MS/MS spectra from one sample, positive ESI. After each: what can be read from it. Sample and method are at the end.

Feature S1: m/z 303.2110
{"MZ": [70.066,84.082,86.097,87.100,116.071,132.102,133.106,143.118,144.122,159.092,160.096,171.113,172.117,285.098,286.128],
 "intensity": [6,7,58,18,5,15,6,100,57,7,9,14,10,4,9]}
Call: Small ions: 132.102 C6H14NO2+, 116.071 C5H10NO2+, 86.097 C5H12N+, 84.082 C5H10N+, 70.066 C4H8N+. Often a marker: 86.097 (leucine or isoleucine immonium); isomers are possible. No formula scored well. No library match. tR 10.9 min.

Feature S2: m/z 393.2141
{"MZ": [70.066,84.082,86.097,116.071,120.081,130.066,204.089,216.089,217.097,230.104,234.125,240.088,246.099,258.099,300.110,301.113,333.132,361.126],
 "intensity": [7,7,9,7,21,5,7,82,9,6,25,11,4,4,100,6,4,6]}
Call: Ion formula C19H29N4O5+; adduct and structure open. Class: Polypeptides. Confidence 0.95. tR 10.9 min.
Assigned peaks: 240.088: C11H14NO5+ loss of C8H15N3 | 234.125: C12H16N3O2+ loss of C7H13NO3 | 230.104: C10H16NO5+ loss of C9H13N3 | 217.097: C12H13N2O2+ loss of C7H16N2O3 | 216.089: C9H14NO5+ loss of C10H15N3 | 204.089: C8H14NO5+ loss of C11H15N3 | 130.066: C9H8N+ | 120.081: C8H10N+ | 116.071: C5H10NO2+ | 86.097: C5H12N+ | 84.082: C5H10N+ | 70.066: C4H8N+

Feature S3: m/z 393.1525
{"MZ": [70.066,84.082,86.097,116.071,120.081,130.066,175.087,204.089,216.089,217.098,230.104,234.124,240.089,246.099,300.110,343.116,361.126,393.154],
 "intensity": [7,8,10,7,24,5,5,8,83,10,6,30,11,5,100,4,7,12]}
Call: [M+H]+ of C16H20N6O6; best candidate, uncertain: COC(=O)NC(C(=O)OC)C(O)Cc1c(C)nc2n(C)c3nc[nH]c3c(=O)n12. Class: Carboxylic acids and derivatives. Confidence 0.63. tR 10.9 min.
Assigned peaks: 393.154: C16H21N6O6+ precursor | 361.126: C15H17N6O5+ loss of CH4O | 343.116: C15H15N6O4+ loss of CH6O2 | 300.110: C14H14N5O3+ loss of C2H7NO3 | 234.124: C12H16N3O2+ loss of C4H5N3O4 | 217.098: C12H13N2O2+ loss of C4H8N4O4 | 175.087: C10H11N2O+ | 130.066: C9H8N+ | 120.081: C8H10N+ | 116.071: C5H10NO2+ | 86.097: C5H12N+ | 84.082: C5H10N+ | 70.066: C4H8N+
Candidates for C16H20N6O6 [M+H]+, with the chance of each: COC(=O)NC(C(=O)OC)C(O)Cc1c(C)nc2n(C)c3nc[nH]c3c(=O)n12, p=0.63 | not listed, p=0.37

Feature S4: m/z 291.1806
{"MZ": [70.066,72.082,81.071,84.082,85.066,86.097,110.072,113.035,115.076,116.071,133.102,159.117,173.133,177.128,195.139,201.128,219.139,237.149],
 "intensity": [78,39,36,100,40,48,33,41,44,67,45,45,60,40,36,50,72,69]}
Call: Precursor loses 3 H2O to 237.149. Small ions: 116.071 C5H10NO2+, 115.076 C6H11O2+, 113.035 C4H5N2O2+, 110.072 C5H8N3+, 86.097 C5H12N+, 85.066 C5H9O+, 84.082 C5H10N+, 81.071 C6H9+, 72.082 C4H10N+, 70.066 C4H8N+. Often a marker: 110.072 (histidine immonium), 86.097 (leucine or isoleucine immonium), 84.082 (lysine or pipecolate immonium); isomers are possible. No formula scored well. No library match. tR 10.9 min.

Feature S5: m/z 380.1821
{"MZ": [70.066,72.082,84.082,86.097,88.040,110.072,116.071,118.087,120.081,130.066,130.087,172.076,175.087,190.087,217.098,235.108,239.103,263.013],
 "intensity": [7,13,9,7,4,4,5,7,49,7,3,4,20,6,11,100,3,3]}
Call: Tentatively Asp-Phe-Val, CC(C)C(NC(=O)C(Cc1ccccc1)NC(=O)C(N)CC(=O)O)C(=O)O or a related isomer (C18H25N3O6, [M+H]+). Class: Polypeptides. Confidence 0.52. tR 10.8 min.
Assigned peaks: 235.108: C12H15N2O3+ loss of C6H11NO3 | 217.098: C12H13N2O2+ loss of C6H13NO4 | 190.087: C11H12NO2+ loss of C7H14N2O4 | 175.087: C10H11N2O+ | 172.076: C11H10NO+ | 130.066: C9H8N+ | 120.081: C8H10N+ | 118.087: C5H12NO2+ | 116.071: C5H10NO2+ | 110.072: C5H8N3+ | 86.097: C5H12N+ | 84.082: C5H10N+ | 72.082: C4H10N+ | 70.066: C4H8N+
Candidates for C18H25N3O6 [M+H]+, with the chance of each: Asp-Phe-Val, CC(C)C(NC(=O)C(Cc1ccccc1)NC(=O)C(N)CC(=O)O)C(=O)O, p=0.30 | not listed, p=0.70

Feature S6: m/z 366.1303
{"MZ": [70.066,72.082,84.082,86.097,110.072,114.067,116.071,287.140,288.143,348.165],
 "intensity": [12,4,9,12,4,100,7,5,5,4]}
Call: Candidate ion formulas, none certain: C16H20N3O7+ (82% of fragment height). Top candidate: [M+H]+ of C16H19N3O7. Under C16H20N3O7+: peaks explained: 114.067 C4H8N3O+, 110.072 C5H8N3+, 86.097 C5H12N+, 84.082 C5H10N+, 72.082 C4H10N+, 70.066 C4H8N+. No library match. tR 10.8 min.

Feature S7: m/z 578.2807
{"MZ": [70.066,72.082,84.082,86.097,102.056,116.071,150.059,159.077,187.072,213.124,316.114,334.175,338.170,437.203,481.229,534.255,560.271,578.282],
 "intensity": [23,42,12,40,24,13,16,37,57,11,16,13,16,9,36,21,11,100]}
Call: Tentative composition C25H41N5NaO9+. This scan alone may not settle the call. Confidence 0.66. tR 10.9 min.
Assigned peaks: 578.282: C25H41N5NaO9+ precursor | 560.271: C25H39N5NaO8+ loss of H2O | 534.255: C23H37N5NaO8+ loss of C2H4O | 481.229: C20H34N4NaO8+ loss of C5H7NO | 437.203: C18H30N4NaO7+ loss of C7H11NO2 | 213.124: C10H17N2O3+ | 187.072: C7H11N2O4+ | 159.077: C6H11N2O3+ | 116.071: C5H10NO2+ | 102.056: C4H8NO2+ | 86.097: C5H12N+ | 84.082: C5H10N+ | 72.082: C4H10N+ | 70.066: C4H8N+

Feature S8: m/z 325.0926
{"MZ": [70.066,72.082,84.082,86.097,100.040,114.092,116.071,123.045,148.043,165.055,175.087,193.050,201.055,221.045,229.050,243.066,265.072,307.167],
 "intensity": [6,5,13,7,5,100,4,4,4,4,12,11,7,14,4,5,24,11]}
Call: Precursor loses C2H4O2 to 265.072, C5H8O4 to 193.050. Small ions: 114.092 C6H12NO+, 86.097 C5H12N+, 84.082 C5H10N+, 72.082 C4H10N+, 70.066 C4H8N+. No formula scored well. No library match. tR 10.9 min.

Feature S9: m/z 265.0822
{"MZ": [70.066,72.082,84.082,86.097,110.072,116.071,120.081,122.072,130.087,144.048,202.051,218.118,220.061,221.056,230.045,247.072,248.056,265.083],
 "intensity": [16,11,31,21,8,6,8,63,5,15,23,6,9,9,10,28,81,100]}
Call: Tentative composition C12H13N2O5+. Confidence 0.78. tR 10.9 min.
Assigned peaks: 265.083: C12H13N2O5+ precursor | 248.056: C12H10NO5+ loss of NH3 | 247.072: C12H11N2O4+ loss of H2O | 230.045: C12H8NO4+ loss of H2O + NH3 | 221.056: C10H9N2O4+ loss of C2H4O | 220.061: C11H10NO4+ loss of CH3NO | 202.051: C11H8NO3+ loss of CH5NO2 | 120.081: C8H10N+ loss of C4H3NO5 | 70.066: C4H8N+ loss of C8H5NO5

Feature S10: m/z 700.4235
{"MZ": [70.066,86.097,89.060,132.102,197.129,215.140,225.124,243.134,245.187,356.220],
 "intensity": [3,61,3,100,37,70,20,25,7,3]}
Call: Small ions: 132.102 C6H14NO2+, 86.097 C5H12N+. Often a marker: 86.097 (leucine or isoleucine immonium); isomers are possible. No formula scored well. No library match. tR 10.9 min.

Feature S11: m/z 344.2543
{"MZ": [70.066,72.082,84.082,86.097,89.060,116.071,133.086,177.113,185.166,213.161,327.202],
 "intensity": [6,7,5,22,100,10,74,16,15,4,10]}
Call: Tentatively Val-Leu-Ile, CCC(C)C(NC(=O)C(CC(C)C)NC(=O)C(N)C(C)C)C(=O)O or a related isomer (C17H33N3O4, [M+H]+). Confidence 0.51. tR 10.9 min.
Assigned peaks: 185.166: C10H21N2O+ loss of C7H13NO3 | 116.071: C5H10NO2+ | 86.097: C5H12N+ | 84.082: C5H10N+ | 72.082: C4H10N+ | 70.066: C4H8N+

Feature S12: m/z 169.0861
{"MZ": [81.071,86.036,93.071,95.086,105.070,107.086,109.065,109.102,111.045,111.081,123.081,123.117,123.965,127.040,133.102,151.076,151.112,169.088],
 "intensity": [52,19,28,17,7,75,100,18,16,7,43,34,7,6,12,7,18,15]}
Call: Likely formula C9H12O3 ([M+H]+, ion C9H13O3+). Confidence 0.77. tR 10.8 min.
Assigned peaks: 169.088: C9H13O3+ precursor | 151.076: C9H11O2+ loss of H2O | 127.040: C6H7O3+ loss of C3H6 | 123.081: C8H11O+ loss of CH2O2 | 111.081: C7H11O+ loss of C2H2O2 | 111.045: C6H7O2+ loss of C3H6O | 109.065: C7H9O+ loss of C2H4O2 | 107.086: C8H11+ loss of CH2O3 | 105.070: C8H9+ loss of CH2O2 + H2O | 95.086: C7H11+ loss of C2H2O3 | 93.071: C7H9+ loss of C2H4O3 | 81.071: C6H9+ loss of C3H4O3

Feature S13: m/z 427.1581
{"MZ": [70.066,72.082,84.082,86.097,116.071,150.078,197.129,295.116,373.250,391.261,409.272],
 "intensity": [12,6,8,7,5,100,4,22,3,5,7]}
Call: Tentatively CC(O)C(NC(=O)N(C)c1ncnc2c1ncn2C1OC(CO)C(O)C1O)C(=O)O or a related isomer (C16H22N6O8, [M+H]+). Class: Purine nucleosides. Confidence 0.52. tR 10.9 min.
Assigned peaks: 116.071: C5H10NO2+ | 86.097: C5H12N+ | 84.082: C5H10N+ | 72.082: C4H10N+ | 70.066: C4H8N+
Candidates for C16H22N6O8 [M+H]+, with the chance of each: CC(O)C(NC(=O)N(C)c1ncnc2c1ncn2C1OC(CO)C(O)C1O)C(=O)O, p=0.38 | CN(C(=O)NC1OCC(O)C1O)c1ncnc2c1ncn2C1OC(CO)C(O)C1O, p=0.04 | CC(O)C(NC(=O)N(C)c1ncnc2c1ncn2C1(CO)OCC(O)C1O)C(=O)O, p=0.03 | not listed, p=0.55

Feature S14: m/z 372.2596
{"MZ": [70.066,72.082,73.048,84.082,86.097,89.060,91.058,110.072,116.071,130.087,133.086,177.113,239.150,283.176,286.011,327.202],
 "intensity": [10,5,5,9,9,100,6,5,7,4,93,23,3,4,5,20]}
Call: Likely formula C16H34O8 ([M+NH4]+, ion C16H38NO8+). Class: Organooxygen compounds. Confidence 0.83. tR 10.8 min.
Assigned peaks: 327.202: C14H31O8+ loss of C2H7N | 177.113: C8H17O4+ loss of C8H21NO4 | 133.086: C6H13O3+ | 89.060: C4H9O2+
Candidates for C16H34O8 [M+NH4]+, with the chance of each: CCOCCOCCOCCOCCOCCOCCOCCO, p=0.30 | CCC(O)COCCOCCOCCOCCOCCOCCO, p=0.05 | not listed, p=0.65

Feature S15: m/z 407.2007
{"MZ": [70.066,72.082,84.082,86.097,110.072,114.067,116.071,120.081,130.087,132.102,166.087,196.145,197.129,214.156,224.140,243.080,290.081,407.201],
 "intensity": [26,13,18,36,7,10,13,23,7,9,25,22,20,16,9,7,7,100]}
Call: Small ions: 132.102 C6H14NO2+, 130.087 C6H12NO2+, 120.081 C8H10N+, 116.071 C5H10NO2+, 114.067 C4H8N3O+, 110.072 C5H8N3+, 86.097 C5H12N+, 84.082 C5H10N+, 72.082 C4H10N+, 70.066 C4H8N+. Often a marker: 120.081 (phenylalanine immonium), 110.072 (histidine immonium), 86.097 (leucine or isoleucine immonium); isomers are possible. No formula scored well. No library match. tR 10.9 min.

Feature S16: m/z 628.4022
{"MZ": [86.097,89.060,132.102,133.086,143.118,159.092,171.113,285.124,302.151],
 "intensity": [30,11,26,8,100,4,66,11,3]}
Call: Small ions: 133.086 C6H13O3+, 132.102 C6H14NO2+, 89.060 C4H9O2+, 86.097 C5H12N+. Often a marker: 86.097 (leucine or isoleucine immonium); isomers are possible. No formula scored well. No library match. tR 10.9 min.

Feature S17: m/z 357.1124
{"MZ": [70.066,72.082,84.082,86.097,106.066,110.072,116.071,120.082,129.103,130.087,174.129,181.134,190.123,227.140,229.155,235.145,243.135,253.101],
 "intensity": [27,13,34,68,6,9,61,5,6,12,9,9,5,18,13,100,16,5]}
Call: Candidate ion formulas, none certain: C15H21N2O6S+ (94% of fragment height). Top candidate: [M+H]+ of C15H20N2O6S. Under C15H21N2O6S+: assigned ions: 253.101 C12H17N2O2S+, 243.135 C11H19N2O4+, 235.145 C13H19N2O2+, 227.140 C11H19N2O3+, 190.123 C12H16NO+, 181.134 C10H17N2O+, 174.129 C12H16N+, 130.087 C6H12NO2+, 129.103 C6H13N2O+, 120.082 C8H10N+, 116.071 C5H10NO2+, 106.066 C7H8N+, 86.097 C5H12N+, 84.082 C5H10N+, 72.082 C4H10N+, 70.066 C4H8N+. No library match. tR 11.0 min.

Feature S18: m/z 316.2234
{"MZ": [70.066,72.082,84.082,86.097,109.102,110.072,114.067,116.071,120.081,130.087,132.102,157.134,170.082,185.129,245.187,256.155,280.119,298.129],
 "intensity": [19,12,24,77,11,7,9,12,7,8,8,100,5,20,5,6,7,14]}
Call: Tentative composition C15H30N3O4+. The call may need more than this one scan. Confidence 0.59. tR 10.9 min.
Assigned peaks: 256.155: C13H22NO4+ loss of C2H8N2 | 245.187: C12H25N2O3+ loss of C3H5NO | 185.129: C9H17N2O2+ loss of C6H13NO2 | 170.082: C8H12NO3+ loss of C7H18N2O | 157.134: C8H17N2O+ loss of C7H13NO3 | 132.102: C6H14NO2+ loss of C9H16N2O2 | 130.087: C6H12NO2+ loss of C9H18N2O2 | 120.081: C8H10N+ loss of C7H20N2O4 | 116.071: C5H10NO2+ | 114.067: C4H8N3O+ | 110.072: C5H8N3+ | 109.102: C8H13+ | 86.097: C5H12N+ | 84.082: C5H10N+ | 72.082: C4H10N+ | 70.066: C4H8N+
Candidates for C15H29N3O4 [M+H]+, with the chance of each: CC(C)C(N)C(=O)NC(C(=O)NC(C(=O)O)C(C)C)C(C)C, p=0.21 | not listed, p=0.79

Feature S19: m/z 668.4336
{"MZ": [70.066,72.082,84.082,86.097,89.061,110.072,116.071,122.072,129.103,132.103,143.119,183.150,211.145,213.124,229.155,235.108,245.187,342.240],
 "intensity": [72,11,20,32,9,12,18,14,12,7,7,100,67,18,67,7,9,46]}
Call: Small ions: 143.119 C7H15N2O+, 132.103 C6H14NO2+, 129.103 C6H13N2O+, 122.072 C6H8N3+, 116.071 C5H10NO2+, 110.072 C5H8N3+, 89.061 C4H9O2+, 86.097 C5H12N+, 84.082 C5H10N+, 72.082 C4H10N+, 70.066 C4H8N+. Often a marker: 86.097 (leucine or isoleucine immonium), 84.082 (lysine or pipecolate immonium), 70.066 (proline immonium); isomers are possible. No formula scored well. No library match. tR 10.9 min.

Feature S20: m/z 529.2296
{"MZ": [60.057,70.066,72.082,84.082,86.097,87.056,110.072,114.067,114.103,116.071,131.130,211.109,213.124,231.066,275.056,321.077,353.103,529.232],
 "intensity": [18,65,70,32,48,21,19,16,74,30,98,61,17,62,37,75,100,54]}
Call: Tentative composition C26H33N4O8+. Confidence 0.54. tR 10.9 min.
Assigned peaks: 529.232: C26H33N4O8+ precursor | 353.103: C20H17O6+ loss of C6H16N4O2 | 321.077: C19H13O5+ | 275.056: C14H11O6+ | 231.066: C13H11O4+ | 213.124: C10H17N2O3+ | 211.109: C10H15N2O3+ | 131.130: C5H15N4+ | 116.071: C5H10NO2+ | 114.103: C5H12N3+ | 114.067: C4H8N3O+ | 110.072: C5H8N3+ | 87.056: C3H7N2O+ | 86.097: C5H12N+ | 84.082: C5H10N+ | 72.082: C4H10N+ | 70.066: C4H8N+

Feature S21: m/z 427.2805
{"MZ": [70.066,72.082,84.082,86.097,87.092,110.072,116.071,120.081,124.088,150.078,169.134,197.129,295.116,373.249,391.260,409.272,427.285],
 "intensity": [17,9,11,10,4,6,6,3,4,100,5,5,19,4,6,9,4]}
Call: Small ions: 116.071 C5H10NO2+, 110.072 C5H8N3+, 86.097 C5H12N+, 84.082 C5H10N+, 72.082 C4H10N+, 70.066 C4H8N+. Often a marker: 70.066 (proline immonium); isomers are possible. No formula scored well. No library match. tR 10.9 min.

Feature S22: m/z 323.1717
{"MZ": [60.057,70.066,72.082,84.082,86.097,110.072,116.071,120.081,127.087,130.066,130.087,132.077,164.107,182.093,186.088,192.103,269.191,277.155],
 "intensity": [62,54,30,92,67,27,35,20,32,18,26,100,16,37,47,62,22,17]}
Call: Small ions: 130.087 C6H12NO2+, 130.066 C9H8N+, 127.087 C6H11N2O+, 120.081 C8H10N+, 116.071 C5H10NO2+, 110.072 C5H8N3+, 86.097 C5H12N+, 84.082 C5H10N+, 72.082 C4H10N+, 70.066 C4H8N+. Often a marker: 130.066 (indole methylene), 120.081 (phenylalanine immonium), 110.072 (histidine immonium); isomers are possible. Candidate ion formulas, none certain: C15H23N4O4+ (93% of fragment height). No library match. tR 10.8 min.

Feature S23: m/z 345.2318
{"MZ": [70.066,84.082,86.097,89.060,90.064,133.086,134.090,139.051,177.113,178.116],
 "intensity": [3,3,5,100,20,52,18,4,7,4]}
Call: Small ions: 133.086 C6H13O3+, 89.060 C4H9O2+, 86.097 C5H12N+. Often a marker: 133.086 (polyethylene glycol unit), 89.060 (polyethylene glycol unit); isomers are possible. No formula scored well. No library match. tR 10.8 min.

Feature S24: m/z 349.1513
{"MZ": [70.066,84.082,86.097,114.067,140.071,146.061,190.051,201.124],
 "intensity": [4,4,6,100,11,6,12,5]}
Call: Tentative composition C16H21N4O5+. Another ion of the same compound would help confirm this. Confidence 0.71. tR 11.0 min.
Assigned peaks: 201.124: C9H17N2O3+ loss of C7H4N2O2 | 190.051: C10H8NO3+ loss of C6H13N3O2 | 146.061: C9H8NO+ | 140.071: C7H10NO2+ | 114.067: C4H8N3O+ | 86.097: C5H12N+ | 70.066: C4H8N+

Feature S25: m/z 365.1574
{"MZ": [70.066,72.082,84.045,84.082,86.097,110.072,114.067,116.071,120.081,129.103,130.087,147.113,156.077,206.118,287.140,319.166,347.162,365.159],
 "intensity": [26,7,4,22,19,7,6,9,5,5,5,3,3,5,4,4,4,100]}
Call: Small ions: 156.077 C6H10N3O2+, 147.113 C6H15N2O2+, 130.087 C6H12NO2+, 129.103 C6H13N2O+, 120.081 C8H10N+, 116.071 C5H10NO2+, 114.067 C4H8N3O+, 110.072 C5H8N3+, 86.097 C5H12N+, 84.082 C5H10N+, 84.045 C4H6NO+, 72.082 C4H10N+, 70.066 C4H8N+. Often a marker: 120.081 (phenylalanine immonium), 110.072 (histidine immonium), 86.097 (leucine or isoleucine immonium); isomers are possible. Candidate ion formulas, none certain: C15H21N6O5+ (96% of fragment height). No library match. tR 10.9 min.

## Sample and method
Organism: Mus musculus
Instrument: Q-Exactive
Study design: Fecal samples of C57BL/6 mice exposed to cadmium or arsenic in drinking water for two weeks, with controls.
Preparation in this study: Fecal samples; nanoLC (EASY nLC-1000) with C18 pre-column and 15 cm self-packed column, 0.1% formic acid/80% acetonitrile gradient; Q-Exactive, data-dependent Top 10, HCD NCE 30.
This injection: material: feces; strain: C57BL/6; method: nanoLC Q-Exactive positive DDA; medium: drinking water; time: 2 weeks exposure
Title: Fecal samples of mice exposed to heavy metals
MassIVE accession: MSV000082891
